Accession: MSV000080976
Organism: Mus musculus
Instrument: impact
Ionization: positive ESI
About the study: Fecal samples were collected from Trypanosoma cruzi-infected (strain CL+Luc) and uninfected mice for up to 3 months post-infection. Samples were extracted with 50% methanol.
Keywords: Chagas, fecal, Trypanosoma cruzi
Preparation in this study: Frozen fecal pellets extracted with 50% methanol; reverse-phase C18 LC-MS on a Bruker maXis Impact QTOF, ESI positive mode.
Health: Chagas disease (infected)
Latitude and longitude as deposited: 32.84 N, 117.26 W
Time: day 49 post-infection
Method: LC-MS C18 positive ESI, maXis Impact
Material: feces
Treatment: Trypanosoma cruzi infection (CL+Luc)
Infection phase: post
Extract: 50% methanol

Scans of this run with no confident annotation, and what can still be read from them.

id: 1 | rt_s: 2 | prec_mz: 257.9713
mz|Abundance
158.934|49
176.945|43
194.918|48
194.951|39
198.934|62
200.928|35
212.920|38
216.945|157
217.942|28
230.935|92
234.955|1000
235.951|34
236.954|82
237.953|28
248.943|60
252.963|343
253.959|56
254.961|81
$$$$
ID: Likely inorganic or metal-containing ion.

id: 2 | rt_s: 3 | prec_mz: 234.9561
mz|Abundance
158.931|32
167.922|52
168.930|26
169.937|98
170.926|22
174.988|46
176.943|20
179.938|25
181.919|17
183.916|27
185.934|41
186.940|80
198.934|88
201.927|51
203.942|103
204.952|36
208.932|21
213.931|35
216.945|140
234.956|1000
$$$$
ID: Likely inorganic or metal-containing ion.

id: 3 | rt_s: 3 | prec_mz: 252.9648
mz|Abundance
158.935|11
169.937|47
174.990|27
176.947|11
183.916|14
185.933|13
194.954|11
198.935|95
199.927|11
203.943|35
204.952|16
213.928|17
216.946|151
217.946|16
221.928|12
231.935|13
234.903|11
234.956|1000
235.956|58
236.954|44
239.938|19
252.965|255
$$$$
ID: Likely inorganic or metal-containing ion.

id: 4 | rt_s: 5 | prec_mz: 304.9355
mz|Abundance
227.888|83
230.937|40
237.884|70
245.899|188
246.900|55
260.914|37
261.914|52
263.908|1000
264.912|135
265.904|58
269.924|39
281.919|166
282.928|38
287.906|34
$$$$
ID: Likely inorganic or metal-containing ion.

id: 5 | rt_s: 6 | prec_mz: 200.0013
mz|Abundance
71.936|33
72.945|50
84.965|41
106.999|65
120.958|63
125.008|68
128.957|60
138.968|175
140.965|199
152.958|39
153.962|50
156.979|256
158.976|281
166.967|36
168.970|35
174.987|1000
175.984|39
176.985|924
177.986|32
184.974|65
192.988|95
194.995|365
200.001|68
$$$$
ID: Likely inorganic or metal-containing ion.

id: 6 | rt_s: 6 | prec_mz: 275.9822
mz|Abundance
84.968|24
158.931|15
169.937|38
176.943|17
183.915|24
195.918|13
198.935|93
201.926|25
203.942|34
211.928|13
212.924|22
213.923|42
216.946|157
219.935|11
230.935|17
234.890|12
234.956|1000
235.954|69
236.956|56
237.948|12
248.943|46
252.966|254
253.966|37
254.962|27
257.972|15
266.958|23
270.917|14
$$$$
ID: Likely inorganic or metal-containing ion.

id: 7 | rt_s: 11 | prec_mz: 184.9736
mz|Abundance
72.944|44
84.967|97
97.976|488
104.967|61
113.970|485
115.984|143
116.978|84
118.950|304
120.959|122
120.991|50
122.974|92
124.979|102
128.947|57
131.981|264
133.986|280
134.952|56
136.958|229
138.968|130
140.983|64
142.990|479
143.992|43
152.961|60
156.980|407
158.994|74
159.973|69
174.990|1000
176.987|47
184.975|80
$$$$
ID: Likely inorganic or metal-containing ion.

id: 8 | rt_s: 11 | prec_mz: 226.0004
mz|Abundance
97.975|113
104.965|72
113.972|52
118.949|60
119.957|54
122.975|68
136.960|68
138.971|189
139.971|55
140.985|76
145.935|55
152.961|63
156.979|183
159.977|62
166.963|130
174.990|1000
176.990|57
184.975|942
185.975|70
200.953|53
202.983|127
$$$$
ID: Likely inorganic or metal-containing ion.

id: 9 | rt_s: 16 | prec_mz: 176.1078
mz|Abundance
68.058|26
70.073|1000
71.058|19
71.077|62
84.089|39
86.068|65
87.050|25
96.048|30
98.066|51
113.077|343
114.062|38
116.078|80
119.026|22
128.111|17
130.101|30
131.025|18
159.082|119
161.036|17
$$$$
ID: Tentative composition C11H14NO+. This ion alone may not settle the call. Some main peaks are unassigned, so the spectrum may be mixed.

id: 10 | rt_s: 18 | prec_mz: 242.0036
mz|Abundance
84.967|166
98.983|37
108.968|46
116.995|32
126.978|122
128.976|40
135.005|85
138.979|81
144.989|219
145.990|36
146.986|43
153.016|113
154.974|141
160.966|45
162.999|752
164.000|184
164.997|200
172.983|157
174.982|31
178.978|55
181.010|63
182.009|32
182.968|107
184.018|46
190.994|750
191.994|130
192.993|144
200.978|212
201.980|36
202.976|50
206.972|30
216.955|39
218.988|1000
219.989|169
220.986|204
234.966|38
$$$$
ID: Likely inorganic or metal-containing ion.

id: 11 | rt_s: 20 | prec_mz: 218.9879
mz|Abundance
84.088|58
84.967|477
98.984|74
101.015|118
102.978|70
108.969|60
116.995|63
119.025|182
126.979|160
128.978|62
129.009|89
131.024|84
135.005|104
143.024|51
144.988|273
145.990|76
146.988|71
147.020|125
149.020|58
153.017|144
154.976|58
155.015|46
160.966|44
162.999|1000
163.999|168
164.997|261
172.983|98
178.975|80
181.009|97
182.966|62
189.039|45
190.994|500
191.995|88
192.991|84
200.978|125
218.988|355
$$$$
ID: Losses from the precursor: H2O to 200.978, CO to 190.994, C2H2O3 to 144.988. No confident formula. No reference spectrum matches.

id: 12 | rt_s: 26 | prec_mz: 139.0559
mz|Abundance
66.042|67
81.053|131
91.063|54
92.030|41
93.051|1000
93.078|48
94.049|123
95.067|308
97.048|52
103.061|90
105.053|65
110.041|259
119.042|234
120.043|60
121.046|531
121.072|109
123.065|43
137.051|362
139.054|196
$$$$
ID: Losses from the precursor: H2O to 121.046, CO2 to 95.067, CH2O2 to 93.051. No confident formula. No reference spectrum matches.

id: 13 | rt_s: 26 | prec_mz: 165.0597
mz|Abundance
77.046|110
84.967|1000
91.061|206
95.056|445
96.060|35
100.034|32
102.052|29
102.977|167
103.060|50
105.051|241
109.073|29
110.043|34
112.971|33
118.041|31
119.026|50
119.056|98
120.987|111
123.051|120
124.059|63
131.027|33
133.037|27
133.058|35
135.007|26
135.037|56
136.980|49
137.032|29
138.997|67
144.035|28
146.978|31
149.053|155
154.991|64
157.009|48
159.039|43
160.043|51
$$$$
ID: Likely inorganic or metal-containing ion. A better scan would help confirm this.

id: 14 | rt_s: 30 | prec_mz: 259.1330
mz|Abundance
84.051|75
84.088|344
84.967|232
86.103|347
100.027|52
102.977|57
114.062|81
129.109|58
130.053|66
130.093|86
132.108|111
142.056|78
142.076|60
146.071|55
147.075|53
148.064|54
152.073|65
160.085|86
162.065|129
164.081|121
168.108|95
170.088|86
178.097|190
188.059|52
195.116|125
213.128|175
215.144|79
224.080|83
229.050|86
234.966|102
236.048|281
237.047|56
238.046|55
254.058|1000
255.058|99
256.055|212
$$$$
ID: Losses from the precursor: CH2O2 to 213.128, CH2O2 + H2O to 195.116. No confident formula. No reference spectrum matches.

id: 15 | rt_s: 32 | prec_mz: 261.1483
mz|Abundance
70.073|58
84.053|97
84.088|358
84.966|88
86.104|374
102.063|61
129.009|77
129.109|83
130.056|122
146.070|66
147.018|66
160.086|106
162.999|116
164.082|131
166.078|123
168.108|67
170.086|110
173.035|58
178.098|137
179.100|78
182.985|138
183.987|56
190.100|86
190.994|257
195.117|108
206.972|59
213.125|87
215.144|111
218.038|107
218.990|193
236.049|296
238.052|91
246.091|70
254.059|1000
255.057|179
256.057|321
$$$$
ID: Losses from the precursor: CH2O2 to 215.144, C3H9NO2 to 170.086. No confident formula. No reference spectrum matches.

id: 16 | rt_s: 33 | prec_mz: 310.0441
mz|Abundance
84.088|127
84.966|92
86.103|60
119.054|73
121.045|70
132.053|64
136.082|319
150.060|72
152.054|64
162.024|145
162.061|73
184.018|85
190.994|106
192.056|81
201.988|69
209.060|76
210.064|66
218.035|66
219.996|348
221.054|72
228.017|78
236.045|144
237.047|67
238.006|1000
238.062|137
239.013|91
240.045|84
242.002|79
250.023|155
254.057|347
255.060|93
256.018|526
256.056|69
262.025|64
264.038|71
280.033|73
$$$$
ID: Losses from the precursor: C2H4O2 to 250.023, C2H2O3 to 236.045. No confident formula. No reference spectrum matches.
